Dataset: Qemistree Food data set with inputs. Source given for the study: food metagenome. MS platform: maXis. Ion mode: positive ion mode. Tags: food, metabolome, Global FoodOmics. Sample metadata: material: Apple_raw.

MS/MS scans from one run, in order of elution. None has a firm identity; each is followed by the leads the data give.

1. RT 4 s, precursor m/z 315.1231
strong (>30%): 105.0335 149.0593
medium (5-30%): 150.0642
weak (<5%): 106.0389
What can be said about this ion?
[M+H]+ of C18H18O5; probably Diethylene glycol dibenzoate, O=C(OCCOCCOC(=O)c1ccccc1)c1ccccc1 or a near isomer. Confidence 0.89.
Annotated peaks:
m/z 149.0593 C9H9O2+ (loss of C9H10O3)
m/z 105.0335 C7H5O+
Possible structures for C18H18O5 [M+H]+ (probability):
Diethylene glycol dibenzoate, O=C(OCCOCCOC(=O)c1ccccc1)c1ccccc1: 0.42
not listed: 0.58

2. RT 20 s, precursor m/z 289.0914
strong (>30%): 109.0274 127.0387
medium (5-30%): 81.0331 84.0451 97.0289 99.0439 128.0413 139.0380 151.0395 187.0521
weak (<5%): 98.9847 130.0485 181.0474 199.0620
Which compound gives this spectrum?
Losses from the precursor: C6H10O5 to 127.0387, C6H12O6 to 109.0274. Small ions: 97.0289 C5H5O2+, 84.0451 C4H6NO+.

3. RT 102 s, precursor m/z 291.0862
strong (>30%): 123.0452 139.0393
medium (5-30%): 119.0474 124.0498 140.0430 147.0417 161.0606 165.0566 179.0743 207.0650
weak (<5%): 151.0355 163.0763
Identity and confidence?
Ion formula probably C15H15O6+. This spectrum alone may not be enough to confirm it. Confidence 0.56.
Annotated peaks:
m/z 207.0650 C11H11O4+ (loss of C4H4O2)
m/z 161.0606 C10H9O2+ (loss of C5H6O4)
m/z 139.0393 C7H7O3+ (loss of C8H8O3)
Possible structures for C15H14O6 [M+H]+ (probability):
epicatechin, Oc1cc(O)c2c(c1)OC(c1ccc(O)c(O)c1)C(O)C2: 0.33
not listed: 0.67

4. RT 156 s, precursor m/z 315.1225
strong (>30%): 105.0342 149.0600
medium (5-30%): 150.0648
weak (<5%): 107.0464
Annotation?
[M+H]+ of C18H18O5; probably Diethylene glycol dibenzoate, O=C(OCCOCCOC(=O)c1ccccc1)c1ccccc1 or a near isomer. Confidence 0.89.
Annotated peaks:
m/z 149.0600 C9H9O2+ (loss of C9H10O3)
m/z 105.0342 C7H5O+
Possible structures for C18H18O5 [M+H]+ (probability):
Diethylene glycol dibenzoate, O=C(OCCOCCOC(=O)c1ccccc1)c1ccccc1: 0.42
not listed: 0.58

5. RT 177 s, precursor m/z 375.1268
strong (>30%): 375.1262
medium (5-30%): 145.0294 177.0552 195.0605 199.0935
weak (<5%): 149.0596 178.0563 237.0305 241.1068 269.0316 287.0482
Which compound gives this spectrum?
Ion C14H24NaO10+, likely [M+Na]+ of C14H24O10; structure open. Confidence 0.80.
Annotated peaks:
m/z 375.1262 C14H24NaO10+ precursor
m/z 241.1068 C12H17O5+ (loss of C2H7NaO5)
m/z 199.0935 C8H16NaO4+ (loss of C6H8O6)
m/z 177.0552 C10H9O3+ (loss of C4H15NaO7)
m/z 149.0596 C9H9O2+

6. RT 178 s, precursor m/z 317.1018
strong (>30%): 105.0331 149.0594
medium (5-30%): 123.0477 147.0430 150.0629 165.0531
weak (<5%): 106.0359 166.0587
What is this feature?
Ion formula probably C17H17O6+. This spectrum alone may not be enough to confirm it. Confidence 0.68.
Annotated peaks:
m/z 149.0594 C9H9O2+ (loss of C8H8O4)
m/z 105.0331 C7H5O+

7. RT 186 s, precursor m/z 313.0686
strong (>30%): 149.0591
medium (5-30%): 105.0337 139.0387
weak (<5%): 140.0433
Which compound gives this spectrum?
Likely epicatechin, Oc1cc(O)c2c(c1)OC(c1ccc(O)c(O)c1)C(O)C2 (C15H14O6, [M+Na]+). Another ion of the same compound would help confirm this. Confidence 0.78.
Annotated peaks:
m/z 149.0591 C9H9O2+ (loss of C6H5NaO4)
m/z 139.0387 C7H7O3+ (loss of C8H7NaO3)
m/z 105.0337 C7H5O+

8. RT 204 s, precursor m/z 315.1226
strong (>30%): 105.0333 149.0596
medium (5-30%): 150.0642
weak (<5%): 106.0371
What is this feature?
[M+H]+ of C18H18O5; probably Diethylene glycol dibenzoate, O=C(OCCOCCOC(=O)c1ccccc1)c1ccccc1 or a near isomer. Confidence 0.89.
Annotated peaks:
m/z 149.0596 C9H9O2+ (loss of C9H10O3)
m/z 105.0333 C7H5O+
Possible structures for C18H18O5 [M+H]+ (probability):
Diethylene glycol dibenzoate, O=C(OCCOCCOC(=O)c1ccccc1)c1ccccc1: 0.42
not listed: 0.58

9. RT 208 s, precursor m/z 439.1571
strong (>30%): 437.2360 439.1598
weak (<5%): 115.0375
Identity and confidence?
Ion formula probably C19H28NaO10+. This scan alone may not settle the call. Much of the strong signal is not assigned to this ion.

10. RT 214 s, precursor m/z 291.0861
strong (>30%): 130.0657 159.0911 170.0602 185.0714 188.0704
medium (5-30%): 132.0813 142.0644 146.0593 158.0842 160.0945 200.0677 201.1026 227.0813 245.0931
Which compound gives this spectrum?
Likely calcium adduct ion: CaC9H19N2O6+. Confidence 0.54.

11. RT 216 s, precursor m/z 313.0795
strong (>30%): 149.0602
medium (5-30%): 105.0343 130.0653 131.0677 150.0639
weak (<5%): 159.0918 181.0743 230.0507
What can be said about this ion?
[M+Na]+ of C14H14N2O5; best candidate, uncertain: Malonyltryptophan, O=C(O)CC(=O)NC(Cc1c[nH]c2ccccc12)C(=O)O. Another ion of the same compound would help confirm this. Confidence 0.63.
Annotated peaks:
m/z 159.0918 C10H11N2+ (loss of C4H3NaO5)
m/z 149.0602 C9H9O2+ (loss of C5H5N2NaO3)
m/z 130.0653 C9H8N+ (loss of C5H6NNaO5)
m/z 105.0343 C7H5O+

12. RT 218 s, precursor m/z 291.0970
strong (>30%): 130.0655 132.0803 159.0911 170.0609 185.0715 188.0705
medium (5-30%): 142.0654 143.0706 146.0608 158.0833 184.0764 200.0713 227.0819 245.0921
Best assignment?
[M+H]+ of C14H14N2O5; best candidate, uncertain: Malonyltryptophan, O=C(O)CC(=O)NC(Cc1c[nH]c2ccccc12)C(=O)O. Confidence 0.66.
Annotated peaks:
m/z 245.0921 C13H13N2O3+ (loss of CH2O2)
m/z 227.0819 C13H11N2O2+ (loss of CH2O2 + H2O)
m/z 200.0713 C12H10NO2+ (loss of C2H5NO3)
m/z 188.0705 C11H10NO2+ (loss of C3H5NO3)
m/z 185.0715 C11H9N2O+ (loss of C3H6O4)
m/z 184.0764 C12H10NO+ (loss of C2H5NO4)
m/z 170.0609 C11H8NO+ (loss of C3H7NO4)
m/z 159.0911 C10H11N2+ (loss of C4H4O5)
m/z 158.0833 C10H10N2+•
m/z 146.0608 C9H8NO+ (loss of C5H7NO4)
m/z 143.0706 C7H11O3+ (loss of C7H4N2O2)
m/z 142.0654 C10H8N+ (loss of C4H7NO5)
m/z 132.0803 C9H10N+ (loss of C5H5NO5)
m/z 130.0655 C9H8N+ (loss of C5H7NO5)
Possible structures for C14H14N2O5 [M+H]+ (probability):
Malonyltryptophan, O=C(O)CC(=O)NC(Cc1c[nH]c2ccccc12)C(=O)O: 0.66
not listed: 0.34

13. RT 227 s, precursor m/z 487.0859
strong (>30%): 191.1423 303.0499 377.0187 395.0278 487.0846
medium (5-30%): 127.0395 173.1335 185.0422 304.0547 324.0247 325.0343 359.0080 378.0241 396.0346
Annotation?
The ion is C21H20NaO12+. Class: Flavonoids. Confidence 1.00.
Annotated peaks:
m/z 487.0846 C21H20NaO12+ precursor
m/z 396.0346 C16H12O12+•
m/z 325.0343 C17H9O7+ (loss of C4H11NaO5)
m/z 324.0247 C15H9NaO7+•
m/z 303.0499 C15H11O7+ (loss of C6H9NaO5)
m/z 185.0422 C6H10NaO5+
m/z 173.1335 C13H17+
m/z 127.0395 C6H7O3+

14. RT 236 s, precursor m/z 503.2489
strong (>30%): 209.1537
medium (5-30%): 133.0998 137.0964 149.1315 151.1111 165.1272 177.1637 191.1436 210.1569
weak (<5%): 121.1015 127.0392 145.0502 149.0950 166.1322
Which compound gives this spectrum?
Tentatively CC1=C(C=CC(C)OC2OC(COC3OCC(O)C(O)C3O)C(O)C(O)C2O)C(C)(C)CC(=O)C1 or a related isomer (C24H38O11, [M+H]+). Class: Fatty Acyls. Confidence 0.51.
Annotated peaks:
m/z 209.1537 C13H21O2+
m/z 191.1436 C13H19O+
m/z 177.1637 C13H21+
m/z 165.1272 C11H17O+
m/z 151.1111 C10H15O+
m/z 137.0964 C9H13O+
Possible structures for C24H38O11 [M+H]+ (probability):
CC1=C(C=CC(C)OC2OC(COC3OCC(O)C(O)C3O)C(O)C(O)C2O)C(C)(C)CC(=O)C1: 0.25
CC1=CC(=O)CC(C)(C)C1C=CC(C)OC1OC(COC2OC(CO)C(O)C2O)C(O)C(O)C1O: 0.07
CC1=C(C=CC(C)OC2OC(CO)C(O)C(O)C2OC2OCC(O)(CO)C2O)C(C)(C)CC(=O)C1: 0.05
3-Oxo-alpha-ionol 9-[apiosyl-(1->6)-glucoside], CC1=CC(=O)CC(C)(C)C1C=CC(C)OC1OC(COC2OCC(O)(CO)C2O)C(O)C(O)C1O: 0.03
not listed: 0.60

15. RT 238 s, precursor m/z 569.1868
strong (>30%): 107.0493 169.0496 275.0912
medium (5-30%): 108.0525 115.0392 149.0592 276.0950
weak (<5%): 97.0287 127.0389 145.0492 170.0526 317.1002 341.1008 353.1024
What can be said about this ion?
Ion C26H33O14+, likely [M+H]+ of C26H32O14; structure open. Confidence 1.00.
Annotated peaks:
m/z 317.1002 C17H17O6+
m/z 275.0912 C15H15O5+
m/z 169.0496 C8H9O4+
m/z 149.0592 C9H9O2+
m/z 127.0389 C6H7O3+
m/z 115.0392 C5H7O3+
m/z 107.0493 C7H7O+
m/z 97.0287 C5H5O2+
Possible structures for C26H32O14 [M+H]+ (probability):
O=C(CCc1ccc(O)cc1)c1c(O)cc(O)cc1OC1OC(COC2OCC(O)C(O)C2O)C(O)C(O)C1O: 0.30
Phloretin xylosyl-galactoside, O=C(CCc1ccc(O)cc1)c1c(O)cc(O)cc1OC1OC(CO)C(O)C(O)C1OC1OC(CO)C(O)C1O: 0.04
not listed: 0.66
